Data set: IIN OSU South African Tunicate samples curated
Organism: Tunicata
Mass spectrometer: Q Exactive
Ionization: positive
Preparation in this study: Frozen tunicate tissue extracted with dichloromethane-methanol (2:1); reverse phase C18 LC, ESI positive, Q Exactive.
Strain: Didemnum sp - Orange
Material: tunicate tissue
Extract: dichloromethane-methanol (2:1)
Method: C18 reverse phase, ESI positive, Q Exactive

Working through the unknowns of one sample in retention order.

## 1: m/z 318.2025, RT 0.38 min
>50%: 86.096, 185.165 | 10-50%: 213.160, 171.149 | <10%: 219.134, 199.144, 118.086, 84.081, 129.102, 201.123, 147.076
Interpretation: Tentatively Ile-Ser-Val, CCC(C)C(N)C(=O)NC(CO)C(=O)NC(C(=O)O)C(C)C or a related isomer (C14H27N3O5, [M+H]+). Likely class: Polypeptides.
Assigned peaks: m/z 219.134 C9H19N2O4+; m/z 213.160 C11H21N2O2+; m/z 201.123 C9H17N2O3+; m/z 199.144 C10H19N2O2+; m/z 185.165 C10H21N2O+; m/z 171.149 C9H19N2O+; m/z 147.076 C5H11N2O3+; m/z 129.102 C6H13N2O+; m/z 118.086 C5H12NO2+; m/z 86.096 C5H12N+; m/z 84.081 C5H10N+

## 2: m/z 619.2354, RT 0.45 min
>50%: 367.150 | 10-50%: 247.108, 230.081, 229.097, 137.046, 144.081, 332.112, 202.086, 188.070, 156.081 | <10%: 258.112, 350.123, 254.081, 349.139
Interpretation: Fragments with one fitting formula: 156.081 C11H10N+, 144.081 C10H10N+.

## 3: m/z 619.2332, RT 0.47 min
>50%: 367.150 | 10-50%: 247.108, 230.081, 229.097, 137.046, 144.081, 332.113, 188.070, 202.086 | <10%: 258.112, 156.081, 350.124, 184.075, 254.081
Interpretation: Fragments with one fitting formula: 156.081 C11H10N+, 144.081 C10H10N+.

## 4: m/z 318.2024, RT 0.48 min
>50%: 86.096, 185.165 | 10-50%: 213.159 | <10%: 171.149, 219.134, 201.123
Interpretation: Tentatively Ile-Ser-Val, CCC(C)C(N)C(=O)NC(CO)C(=O)NC(C(=O)O)C(C)C or a related isomer (C14H27N3O5, [M+H]+).
Assigned peaks: m/z 219.134 C9H19N2O4+; m/z 213.159 C11H21N2O2+; m/z 201.123 C9H17N2O3+; m/z 185.165 C10H21N2O+; m/z 171.149 C9H19N2O+; m/z 86.096 C5H12N+

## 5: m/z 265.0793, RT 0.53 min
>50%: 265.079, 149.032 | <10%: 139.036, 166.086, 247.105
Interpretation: Likely Thymidine, Cc1cn(C2CC(O)C(CO)O2)c(=O)[nH]c1=O (C10H14N2O5, [M+Na]+).
Chance of each structure for C10H14N2O5 [M+Na]+: Thymidine, Cc1cn(C2CC(O)C(CO)O2)c(=O)[nH]c1=O, p=75%; other, p=25%
Assigned peaks: m/z 265.079 C10H14N2NaO5+ (precursor); m/z 166.086 C9H12NO2+; m/z 149.032 C5H6N2NaO2+; m/z 139.036 C5H8NaO3+

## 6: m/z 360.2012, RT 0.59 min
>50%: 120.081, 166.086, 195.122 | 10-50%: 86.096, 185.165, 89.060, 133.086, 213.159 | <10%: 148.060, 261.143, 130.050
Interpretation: Fragments with one fitting formula: 120.081 C8H10N+, 89.060 C4H9O2+, 86.096 C5H12N+. Commonly read as 120.081 (phenylalanine immonium), 89.060 (polyethylene glycol unit), 86.096 (leucine or isoleucine immonium), though other structures fit.

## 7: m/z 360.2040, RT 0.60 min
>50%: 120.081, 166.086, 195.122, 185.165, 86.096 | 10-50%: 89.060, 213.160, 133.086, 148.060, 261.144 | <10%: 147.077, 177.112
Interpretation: Fragments with one fitting formula: 120.081 C8H10N+, 89.060 C4H9O2+, 86.096 C5H12N+. Commonly read as 120.081 (phenylalanine immonium), 89.060 (polyethylene glycol unit), 86.096 (leucine or isoleucine immonium), though other structures fit.

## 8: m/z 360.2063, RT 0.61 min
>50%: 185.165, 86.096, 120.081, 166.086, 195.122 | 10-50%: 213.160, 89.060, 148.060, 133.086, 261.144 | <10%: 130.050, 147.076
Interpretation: Fragments with one fitting formula: 147.076 C5H11N2O3+, 130.050 C5H8NO3+, 120.081 C8H10N+, 89.060 C4H9O2+, 86.096 C5H12N+. Commonly read as 120.081 (phenylalanine immonium), 89.060 (polyethylene glycol unit), 86.096 (leucine or isoleucine immonium), though other structures fit.

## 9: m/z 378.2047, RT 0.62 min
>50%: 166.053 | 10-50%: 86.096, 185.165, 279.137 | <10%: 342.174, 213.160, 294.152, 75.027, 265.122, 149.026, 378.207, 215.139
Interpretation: Ion C16H32N3O5S+, likely [M+H]+ of C16H31N3O5S; structure open. Likely class: Polypeptides.
Chance of each structure for C16H31N3O5S [M+H]+: CC(C)CC(N)C(=O)NC(C(=O)NC(CCS(C)=O)C(=O)O)C(C)C (in silico), p=12%; CCC(C)C(N)C(=O)NC(C(=O)NC(CCS(C)=O)C(=O)O)C(C)C (in silico), p=7%; other, p=81%
Assigned peaks: m/z 378.207 C16H32N3O5S+ (precursor); m/z 279.137 C11H23N2O4S+; m/z 265.122 C10H21N2O4S+; m/z 215.139 C10H19N2O3+; m/z 213.160 C11H21N2O2+; m/z 185.165 C10H21N2O+; m/z 166.053 C5H12NO3S+; m/z 149.026 C5H9O3S+; m/z 86.096 C5H12N+; m/z 75.027 C3H7S+

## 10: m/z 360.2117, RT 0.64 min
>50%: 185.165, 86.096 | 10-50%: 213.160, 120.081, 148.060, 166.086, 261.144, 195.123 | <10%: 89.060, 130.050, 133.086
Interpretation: Tentatively Ile-Val-Glu, CCC(C)C(N)C(=O)NC(C(=O)NC(CCC(=O)O)C(=O)O)C(C)C or a related isomer (C16H29N3O6, [M+H]+). Likely class: Polypeptides.
Chance of each structure for C16H29N3O6 [M+H]+: Leu-Val-Glu, CC(C)CC(N)C(=O)NC(C(=O)NC(CCC(=O)O)C(=O)O)C(C)C, p=18%; Ile-Val-Glu, CCC(C)C(N)C(=O)NC(C(=O)NC(CCC(=O)O)C(=O)O)C(C)C, p=9%; Val-Leu-Glu, CC(C)CC(NC(=O)C(N)C(C)C)C(=O)NC(CCC(=O)O)C(=O)O, p=4%; other, p=69%
Assigned peaks: m/z 261.144 C11H21N2O5+; m/z 213.160 C11H21N2O2+; m/z 195.123 C8H19O5+; m/z 185.165 C10H21N2O+; m/z 166.086 C9H12NO2+; m/z 148.060 C5H10NO4+; m/z 133.086 C6H13O3+; m/z 130.050 C5H8NO3+; m/z 120.081 C8H10N+; m/z 89.060 C4H9O2+; m/z 86.096 C5H12N+

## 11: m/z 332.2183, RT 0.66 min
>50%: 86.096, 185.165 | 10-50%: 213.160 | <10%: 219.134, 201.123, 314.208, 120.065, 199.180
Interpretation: Tentatively Leu-Val-Thr, CC(C)CC(N)C(=O)NC(C(=O)NC(C(=O)O)C(C)O)C(C)C or a related isomer (C15H29N3O5, [M+H]+). Likely class: Polypeptides.
Chance of each structure for C15H29N3O5 [M+H]+: Leu-Val-Thr, CC(C)CC(N)C(=O)NC(C(=O)NC(C(=O)O)C(C)O)C(C)C, p=9%; Val-Leu-Thr, CC(C)CC(NC(=O)C(N)C(C)C)C(=O)NC(C(=O)O)C(C)O, p=5%; Ile-Val-Thr, CCC(C)C(N)C(=O)NC(C(=O)NC(C(=O)O)C(C)O)C(C)C, p=4%; other, p=82%
Assigned peaks: m/z 314.208 C15H28N3O4+; m/z 219.134 C9H19N2O4+; m/z 213.160 C11H21N2O2+; m/z 201.123 C9H17N2O3+; m/z 199.180 C11H23N2O+; m/z 185.165 C10H21N2O+; m/z 120.065 C4H10NO3+; m/z 86.096 C5H12N+

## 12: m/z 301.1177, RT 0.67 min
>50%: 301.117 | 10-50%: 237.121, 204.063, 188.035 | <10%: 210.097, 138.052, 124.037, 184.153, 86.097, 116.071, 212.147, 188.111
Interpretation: Best ion formula, uncertain: C14H18N2NaO4+. This ion alone may not settle the call.
Assigned peaks: m/z 301.117 C14H18N2NaO4+ (precursor); m/z 204.063 C9H11NNaO3+; m/z 188.035 C10H6NO3+; m/z 138.052 C5H9NNaO2+; m/z 124.037 C4H7NNaO2+; m/z 116.071 C5H10NO2+; m/z 86.097 C5H12N+

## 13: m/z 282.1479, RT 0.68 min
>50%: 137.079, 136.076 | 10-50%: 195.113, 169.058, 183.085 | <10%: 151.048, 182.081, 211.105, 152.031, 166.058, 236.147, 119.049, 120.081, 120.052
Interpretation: Formula candidates: C10H24N3O4S+ (53% of fragment height).

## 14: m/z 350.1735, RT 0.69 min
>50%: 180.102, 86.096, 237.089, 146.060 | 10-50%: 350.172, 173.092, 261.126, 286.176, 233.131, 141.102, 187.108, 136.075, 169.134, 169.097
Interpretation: Ion C14H28N3O5S+, likely [M+H]+ of C14H27N3O5S; structure open. A better scan would help confirm this.
Assigned peaks: m/z 350.172 C14H28N3O5S+ (precursor); m/z 286.176 C13H24N3O4+; m/z 261.126 C11H21N2O3S+; m/z 237.089 C8H17N2O4S+; m/z 233.131 C10H21N2O2S+; m/z 187.108 C8H15N2O3+; m/z 180.102 C10H14NO2+; m/z 173.092 C7H13N2O3+; m/z 169.134 C9H17N2O+; m/z 169.097 C8H13N2O2+; m/z 146.060 C9H8NO+; m/z 141.102 C7H13N2O+; m/z 136.075 C8H10NO+; m/z 86.096 C5H12N+

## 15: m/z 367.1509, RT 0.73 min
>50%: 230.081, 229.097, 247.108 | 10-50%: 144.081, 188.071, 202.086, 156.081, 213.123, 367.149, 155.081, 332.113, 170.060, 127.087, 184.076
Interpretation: Formula candidates: C17H23N2O7+ (96% of fragment height). Top candidate: [M+H]+ of C17H22N2O7. Under C17H23N2O7+: fragment formulas: 332.113 C17H18NO6+, 247.108 C13H15N2O3+, 230.081 C13H12NO3+, 229.097 C13H13N2O2+, 213.123 C10H17N2O3+, 202.086 C12H12NO2+, 188.071 C11H10NO2+, 184.076 C12H10NO+, 170.060 C11H8NO+, 156.081 C11H10N+, 155.081 C7H11N2O2+, 144.081 C10H10N+, 127.087 C6H11N2O+. Losses from the precursor: H2O + NH3 to 332.113.

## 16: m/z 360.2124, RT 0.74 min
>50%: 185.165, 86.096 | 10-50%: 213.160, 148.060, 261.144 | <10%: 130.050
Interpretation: Tentatively Ile-Val-Glu, CCC(C)C(N)C(=O)NC(C(=O)NC(CCC(=O)O)C(=O)O)C(C)C or a related isomer (C16H29N3O6, [M+H]+). Likely class: Polypeptides.
Chance of each structure for C16H29N3O6 [M+H]+: Leu-Val-Glu, CC(C)CC(N)C(=O)NC(C(=O)NC(CCC(=O)O)C(=O)O)C(C)C, p=18%; Ile-Val-Glu, CCC(C)C(N)C(=O)NC(C(=O)NC(CCC(=O)O)C(=O)O)C(C)C, p=9%; Val-Leu-Glu, CC(C)CC(NC(=O)C(N)C(C)C)C(=O)NC(CCC(=O)O)C(=O)O, p=4%; other, p=69%
Assigned peaks: m/z 261.144 C11H21N2O5+; m/z 213.160 C11H21N2O2+; m/z 185.165 C10H21N2O+; m/z 148.060 C5H10NO4+; m/z 130.050 C5H8NO3+; m/z 86.096 C5H12N+

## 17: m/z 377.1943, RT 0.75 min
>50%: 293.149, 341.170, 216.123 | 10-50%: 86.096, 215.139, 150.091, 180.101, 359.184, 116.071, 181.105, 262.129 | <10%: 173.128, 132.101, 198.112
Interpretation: Ion C16H29N2O8+, likely [M+H]+ of C16H28N2O8; structure open. Likely class: Carboxylic acids and derivatives.
Chance of each structure for C16H28N2O8 [M+H]+: CC(C)C(NCC(=O)C(O)C(O)C(O)CO)C(=O)N1CCCC1C(=O)O (in silico), p=9%; CC(C)C(NCC1(O)OC(CO)C(O)C1O)C(=O)N1CCCC1C(=O)O (in silico), p=5%; other, p=86%
Assigned peaks: m/z 341.170 C16H25N2O6+; m/z 293.149 C15H21N2O4+; m/z 262.129 C11H20NO6+; m/z 216.123 C10H18NO4+; m/z 215.139 C10H19N2O3+; m/z 198.112 C10H16NO3+; m/z 180.101 C10H14NO2+; m/z 173.128 C8H17N2O2+; m/z 150.091 C9H12NO+; m/z 132.101 C6H14NO2+; m/z 116.071 C5H10NO2+; m/z 86.096 C5H12N+

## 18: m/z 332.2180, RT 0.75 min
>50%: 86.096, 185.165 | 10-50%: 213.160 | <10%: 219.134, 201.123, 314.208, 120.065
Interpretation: Tentatively Leu-Val-Thr, CC(C)CC(N)C(=O)NC(C(=O)NC(C(=O)O)C(C)O)C(C)C or a related isomer (C15H29N3O5, [M+H]+). Likely class: Polypeptides.
Chance of each structure for C15H29N3O5 [M+H]+: Leu-Val-Thr, CC(C)CC(N)C(=O)NC(C(=O)NC(C(=O)O)C(C)O)C(C)C, p=9%; Val-Leu-Thr, CC(C)CC(NC(=O)C(N)C(C)C)C(=O)NC(C(=O)O)C(C)O, p=5%; Ile-Val-Thr, CCC(C)C(N)C(=O)NC(C(=O)NC(C(=O)O)C(C)O)C(C)C, p=4%; other, p=82%
Assigned peaks: m/z 314.208 C15H28N3O4+; m/z 219.134 C9H19N2O4+; m/z 213.160 C11H21N2O2+; m/z 201.123 C9H17N2O3+; m/z 185.165 C10H21N2O+; m/z 120.065 C4H10NO3+; m/z 86.096 C5H12N+

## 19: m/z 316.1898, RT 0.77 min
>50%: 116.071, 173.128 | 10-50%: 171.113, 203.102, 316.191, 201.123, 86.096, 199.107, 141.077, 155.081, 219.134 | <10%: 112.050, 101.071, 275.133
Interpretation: Fragments with one fitting formula: 116.071 C5H10NO2+, 101.071 C4H9N2O+, 86.096 C5H12N+. Commonly read as 86.096 (leucine or isoleucine immonium), though other structures fit.

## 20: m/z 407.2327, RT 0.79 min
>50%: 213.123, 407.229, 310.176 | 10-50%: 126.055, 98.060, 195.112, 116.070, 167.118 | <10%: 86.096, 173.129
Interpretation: Formula candidates: C17H35N4O5S+ (95% of fragment height). Fragments with one fitting formula: 116.070 C5H10NO2+, 86.096 C5H12N+.

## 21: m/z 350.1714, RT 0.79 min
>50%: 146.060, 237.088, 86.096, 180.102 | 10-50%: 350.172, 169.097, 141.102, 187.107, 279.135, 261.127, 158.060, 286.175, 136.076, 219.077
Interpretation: Formula candidates: C17H24N3O5+ (97% of fragment height). Top candidate: [M+H]+ of C17H23N3O5. Under C17H24N3O5+: fragments: 279.135 C14H19N2O4+, 237.088 C11H13N2O4+, 219.077 C11H11N2O3+, 187.107 C8H15N2O3+, 180.102 C10H14NO2+, 169.097 C8H13N2O2+, 158.060 C10H8NO+, 146.060 C9H8NO+, 141.102 C7H13N2O+, 136.076 C8H10NO+, 86.096 C5H12N+.

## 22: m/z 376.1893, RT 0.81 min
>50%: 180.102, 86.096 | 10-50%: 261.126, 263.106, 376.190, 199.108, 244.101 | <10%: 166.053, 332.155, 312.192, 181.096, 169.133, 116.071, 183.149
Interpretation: Formula candidates: C16H30N3O5S+ (91% of fragment height). Fragments with one fitting formula: 116.071 C5H10NO2+, 86.096 C5H12N+. Commonly read as 86.096 (leucine or isoleucine immonium), though other structures fit.

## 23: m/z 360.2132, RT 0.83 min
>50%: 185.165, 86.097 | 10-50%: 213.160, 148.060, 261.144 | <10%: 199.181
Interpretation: Tentatively Ile-Val-Glu, CCC(C)C(N)C(=O)NC(C(=O)NC(CCC(=O)O)C(=O)O)C(C)C or a related isomer (C16H29N3O6, [M+H]+). Likely class: Polypeptides.
Chance of each structure for C16H29N3O6 [M+H]+: Leu-Val-Glu, CC(C)CC(N)C(=O)NC(C(=O)NC(CCC(=O)O)C(=O)O)C(C)C, p=18%; Ile-Val-Glu, CCC(C)C(N)C(=O)NC(C(=O)NC(CCC(=O)O)C(=O)O)C(C)C, p=9%; Val-Leu-Glu, CC(C)CC(NC(=O)C(N)C(C)C)C(=O)NC(CCC(=O)O)C(=O)O, p=4%; other, p=69%
Assigned peaks: m/z 261.144 C11H21N2O5+; m/z 213.160 C11H21N2O2+; m/z 199.181 C11H23N2O+; m/z 185.165 C10H21N2O+; m/z 148.060 C5H10NO4+; m/z 86.097 C5H12N+

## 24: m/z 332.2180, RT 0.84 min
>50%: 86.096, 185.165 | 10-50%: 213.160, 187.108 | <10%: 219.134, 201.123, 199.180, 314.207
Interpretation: Tentatively Leu-Val-Thr, CC(C)CC(N)C(=O)NC(C(=O)NC(C(=O)O)C(C)O)C(C)C or a related isomer (C15H29N3O5, [M+H]+).
Chance of each structure for C15H29N3O5 [M+H]+: Leu-Val-Thr, CC(C)CC(N)C(=O)NC(C(=O)NC(C(=O)O)C(C)O)C(C)C, p=9%; Val-Leu-Thr, CC(C)CC(NC(=O)C(N)C(C)C)C(=O)NC(C(=O)O)C(C)O, p=5%; Ile-Val-Thr, CCC(C)C(N)C(=O)NC(C(=O)NC(C(=O)O)C(C)O)C(C)C, p=4%; other, p=82%
Assigned peaks: m/z 314.207 C15H28N3O4+; m/z 219.134 C9H19N2O4+; m/z 213.160 C11H21N2O2+; m/z 201.123 C9H17N2O3+; m/z 199.180 C11H23N2O+; m/z 187.108 C8H15N2O3+; m/z 185.165 C10H21N2O+; m/z 86.096 C5H12N+

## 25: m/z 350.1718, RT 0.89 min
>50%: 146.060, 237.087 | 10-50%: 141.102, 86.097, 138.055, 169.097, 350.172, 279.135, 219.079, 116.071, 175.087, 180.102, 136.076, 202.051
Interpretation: Best ion formula, uncertain: C14H28N3O5S+. A better scan would help confirm this.
Assigned peaks: m/z 350.172 C14H28N3O5S+ (precursor); m/z 219.079 C8H15N2O3S+; m/z 180.102 C10H14NO2+; m/z 175.087 C10H11N2O+; m/z 169.097 C8H13N2O2+; m/z 146.060 C9H8NO+; m/z 141.102 C7H13N2O+; m/z 138.055 C7H8NO2+; m/z 136.076 C8H10NO+; m/z 116.071 C5H10NO2+; m/z 86.097 C5H12N+

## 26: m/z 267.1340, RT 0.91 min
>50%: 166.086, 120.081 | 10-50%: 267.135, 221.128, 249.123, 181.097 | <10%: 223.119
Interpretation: [M+H]+ of C13H18N2O4; probably H-Thr-Phe-OH, CC(O)C(N)C(=O)NC(Cc1ccccc1)C(=O)O or a near isomer.
Chance of each structure for C13H18N2O4 [M+H]+: H-Thr-Phe-OH, CC(O)C(N)C(=O)NC(Cc1ccccc1)C(=O)O, p=85%; other, p=15%
Assigned peaks: m/z 267.135 C13H19N2O4+ (precursor); m/z 249.123 C13H17N2O3+; m/z 221.128 C12H17N2O2+; m/z 181.097 C9H13N2O2+; m/z 166.086 C9H12NO2+; m/z 120.081 C8H10N+

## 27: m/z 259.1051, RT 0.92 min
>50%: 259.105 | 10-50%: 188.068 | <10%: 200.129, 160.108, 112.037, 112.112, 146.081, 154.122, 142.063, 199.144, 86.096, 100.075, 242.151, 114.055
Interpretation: Best ion formula, uncertain: C12H16N2NaO3+.
Chance of each structure for C12H16N2O3 [M+Na]+: Ala-phe, CC(N)C(=O)NC(Cc1ccccc1)C(=O)O, p=25%; other, p=75%
Assigned peaks: m/z 259.105 C12H16N2NaO3+ (precursor); m/z 188.068 C9H11NNaO2+; m/z 154.122 C9H16NO+; m/z 146.081 C6H12NO3+; m/z 142.063 C8H9NNa+; m/z 114.055 C5H8NO2+; m/z 112.112 C7H14N+; m/z 112.037 C3H7NNaO2+; m/z 100.075 C5H10NO+; m/z 86.096 C5H12N+

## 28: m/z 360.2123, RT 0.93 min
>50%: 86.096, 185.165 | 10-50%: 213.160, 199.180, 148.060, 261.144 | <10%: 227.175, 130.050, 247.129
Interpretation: Tentatively Ile-Val-Glu, CCC(C)C(N)C(=O)NC(C(=O)NC(CCC(=O)O)C(=O)O)C(C)C or a related isomer (C16H29N3O6, [M+H]+). Likely class: Polypeptides.
Chance of each structure for C16H29N3O6 [M+H]+: Leu-Val-Glu, CC(C)CC(N)C(=O)NC(C(=O)NC(CCC(=O)O)C(=O)O)C(C)C, p=18%; Ile-Val-Glu, CCC(C)C(N)C(=O)NC(C(=O)NC(CCC(=O)O)C(=O)O)C(C)C, p=9%; Val-Leu-Glu, CC(C)CC(NC(=O)C(N)C(C)C)C(=O)NC(CCC(=O)O)C(=O)O, p=4%; other, p=69%
Assigned peaks: m/z 261.144 C11H21N2O5+; m/z 247.129 C10H19N2O5+; m/z 227.175 C12H23N2O2+; m/z 213.160 C11H21N2O2+; m/z 199.180 C11H23N2O+; m/z 185.165 C10H21N2O+; m/z 148.060 C5H10NO4+; m/z 130.050 C5H8NO3+; m/z 86.096 C5H12N+

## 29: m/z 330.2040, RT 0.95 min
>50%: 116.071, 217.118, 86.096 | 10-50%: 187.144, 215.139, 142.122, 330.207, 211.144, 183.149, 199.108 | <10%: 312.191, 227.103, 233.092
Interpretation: Tentatively Ile-Thr-Pro, CCC(C)C(N)C(=O)NC(C(=O)N1CCCC1C(=O)O)C(C)O or a related isomer (C15H27N3O5, [M+H]+).
Chance of each structure for C15H27N3O5 [M+H]+: Ile-Thr-Pro, CCC(C)C(N)C(=O)NC(C(=O)N1CCCC1C(=O)O)C(C)O, p=25%; Leu-Thr-Pro, CC(C)CC(N)C(=O)NC(C(=O)N1CCCC1C(=O)O)C(C)O, p=13%; other, p=62%
Assigned peaks: m/z 312.191 C15H26N3O4+; m/z 227.103 C10H15N2O4+; m/z 217.118 C9H17N2O4+; m/z 215.139 C10H19N2O3+; m/z 211.144 C11H19N2O2+; m/z 199.108 C9H15N2O3+; m/z 187.144 C9H19N2O2+; m/z 183.149 C10H19N2O+; m/z 142.122 C8H16NO+; m/z 116.071 C5H10NO2+; m/z 86.096 C5H12N+
